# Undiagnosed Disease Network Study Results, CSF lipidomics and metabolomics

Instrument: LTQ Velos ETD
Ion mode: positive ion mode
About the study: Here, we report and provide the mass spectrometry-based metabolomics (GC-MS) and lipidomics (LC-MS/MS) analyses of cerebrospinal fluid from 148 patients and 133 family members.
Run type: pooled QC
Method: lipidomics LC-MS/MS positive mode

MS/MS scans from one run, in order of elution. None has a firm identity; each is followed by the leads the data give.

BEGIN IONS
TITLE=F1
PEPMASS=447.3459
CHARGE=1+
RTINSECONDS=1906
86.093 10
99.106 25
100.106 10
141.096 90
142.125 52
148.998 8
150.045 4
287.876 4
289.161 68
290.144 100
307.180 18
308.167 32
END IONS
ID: Tentative composition C28H47O4+. This scan alone may not settle the call. Some main peaks are unassigned, so the spectrum may be mixed.

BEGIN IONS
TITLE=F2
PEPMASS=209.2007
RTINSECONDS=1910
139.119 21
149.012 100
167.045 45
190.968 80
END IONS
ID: Tentative composition C13H25N2+. This scan alone may not settle the call. Some main peaks are unassigned, so the spectrum may be mixed.

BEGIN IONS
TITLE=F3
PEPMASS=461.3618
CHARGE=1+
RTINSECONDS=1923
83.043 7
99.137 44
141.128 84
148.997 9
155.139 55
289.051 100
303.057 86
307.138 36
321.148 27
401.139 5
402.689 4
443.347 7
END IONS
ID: Tentative composition C29H49O4+. This ion alone may not settle the call. Some main peaks are unassigned, so the spectrum may be mixed.

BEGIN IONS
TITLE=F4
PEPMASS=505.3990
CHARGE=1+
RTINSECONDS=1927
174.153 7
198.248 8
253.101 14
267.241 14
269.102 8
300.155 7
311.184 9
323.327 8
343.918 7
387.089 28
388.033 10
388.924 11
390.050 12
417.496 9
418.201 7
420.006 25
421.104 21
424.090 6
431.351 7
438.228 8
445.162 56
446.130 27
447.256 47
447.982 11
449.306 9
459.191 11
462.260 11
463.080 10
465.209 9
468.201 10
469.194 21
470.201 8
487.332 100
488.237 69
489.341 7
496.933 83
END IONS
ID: Tentative composition C30H53N2O4+. This scan alone may not settle the call. Some main peaks are unassigned, so the spectrum may be mixed.

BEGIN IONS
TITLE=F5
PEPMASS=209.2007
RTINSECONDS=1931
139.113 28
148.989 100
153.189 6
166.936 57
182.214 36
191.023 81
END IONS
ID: Tentative composition C13H25N2+. This scan alone may not settle the call. Some main peaks are unassigned, so the spectrum may be mixed.

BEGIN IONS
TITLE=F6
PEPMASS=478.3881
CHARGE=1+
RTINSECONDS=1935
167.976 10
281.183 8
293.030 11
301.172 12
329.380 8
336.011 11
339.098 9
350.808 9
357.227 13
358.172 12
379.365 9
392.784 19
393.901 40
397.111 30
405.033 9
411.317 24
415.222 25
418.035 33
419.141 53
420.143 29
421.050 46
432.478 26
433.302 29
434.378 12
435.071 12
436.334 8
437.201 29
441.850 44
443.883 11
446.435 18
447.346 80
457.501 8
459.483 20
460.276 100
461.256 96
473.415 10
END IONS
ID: Tentative composition C29H52NO4+. This scan alone may not settle the call. Some main peaks are unassigned, so the spectrum may be mixed.

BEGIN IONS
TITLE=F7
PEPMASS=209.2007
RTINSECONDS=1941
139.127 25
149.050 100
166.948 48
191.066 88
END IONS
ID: Tentative composition C13H25N2+. This scan alone may not settle the call. Some main peaks are unassigned, so the spectrum may be mixed.

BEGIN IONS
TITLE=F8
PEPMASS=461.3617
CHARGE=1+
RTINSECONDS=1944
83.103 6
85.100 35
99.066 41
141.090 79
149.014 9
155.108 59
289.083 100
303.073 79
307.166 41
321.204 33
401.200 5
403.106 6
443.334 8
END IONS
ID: Tentative composition C29H49O4+. This ion alone may not settle the call.

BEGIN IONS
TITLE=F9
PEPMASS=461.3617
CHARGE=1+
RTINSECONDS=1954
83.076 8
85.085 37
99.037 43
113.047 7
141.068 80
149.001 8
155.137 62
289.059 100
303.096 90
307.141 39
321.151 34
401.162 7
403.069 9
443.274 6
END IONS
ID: Tentative composition C29H49O4+. This ion alone may not settle the call. Some main peaks are unassigned, so the spectrum may be mixed.

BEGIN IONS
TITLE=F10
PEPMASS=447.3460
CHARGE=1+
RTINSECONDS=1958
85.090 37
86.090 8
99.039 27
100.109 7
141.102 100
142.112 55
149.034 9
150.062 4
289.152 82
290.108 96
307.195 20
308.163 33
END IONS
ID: Tentative composition C28H47O4+. This scan alone may not settle the call. Some main peaks are unassigned, so the spectrum may be mixed.

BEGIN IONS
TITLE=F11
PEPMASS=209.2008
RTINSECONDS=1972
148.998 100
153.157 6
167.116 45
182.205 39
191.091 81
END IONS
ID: Ion formula C13H25N2+; adduct and structure open. This scan alone may not settle the call. Some main peaks are unassigned, so the spectrum may be mixed.

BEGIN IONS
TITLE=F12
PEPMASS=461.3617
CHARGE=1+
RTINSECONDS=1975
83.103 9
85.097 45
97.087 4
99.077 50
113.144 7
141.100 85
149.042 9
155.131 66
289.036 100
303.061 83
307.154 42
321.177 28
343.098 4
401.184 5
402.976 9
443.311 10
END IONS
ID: Tentative composition C29H49O4+. This ion alone may not settle the call. Some main peaks are unassigned, so the spectrum may be mixed.

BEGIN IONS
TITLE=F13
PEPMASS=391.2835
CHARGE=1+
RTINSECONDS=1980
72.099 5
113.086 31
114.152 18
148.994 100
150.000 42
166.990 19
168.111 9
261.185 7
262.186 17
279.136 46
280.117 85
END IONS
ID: Tentative composition C24H39O4+. This scan alone may not settle the call. Some main peaks are unassigned, so the spectrum may be mixed.

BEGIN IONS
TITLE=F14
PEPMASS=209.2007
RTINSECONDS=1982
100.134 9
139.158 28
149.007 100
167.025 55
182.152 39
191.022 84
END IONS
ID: Ion formula C13H25N2+; adduct and structure open. This scan alone may not settle the call. Some main peaks are unassigned, so the spectrum may be mixed.

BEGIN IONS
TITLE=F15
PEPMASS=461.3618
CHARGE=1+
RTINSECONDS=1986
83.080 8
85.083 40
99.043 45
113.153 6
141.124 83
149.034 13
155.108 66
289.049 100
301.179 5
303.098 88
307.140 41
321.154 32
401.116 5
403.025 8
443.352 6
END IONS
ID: Tentative composition C29H49O4+. This ion alone may not settle the call. Some main peaks are unassigned, so the spectrum may be mixed.

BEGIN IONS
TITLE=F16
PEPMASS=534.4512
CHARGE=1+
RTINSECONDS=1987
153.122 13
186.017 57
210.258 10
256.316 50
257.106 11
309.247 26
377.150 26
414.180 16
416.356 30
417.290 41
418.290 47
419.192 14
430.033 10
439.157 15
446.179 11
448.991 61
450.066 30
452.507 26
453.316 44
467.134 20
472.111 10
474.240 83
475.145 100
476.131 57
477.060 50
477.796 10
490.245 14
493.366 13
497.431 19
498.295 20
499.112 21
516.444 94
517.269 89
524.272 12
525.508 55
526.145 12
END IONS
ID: Tentative composition C33H60NO4+. This scan alone may not settle the call. Some main peaks are unassigned, so the spectrum may be mixed.
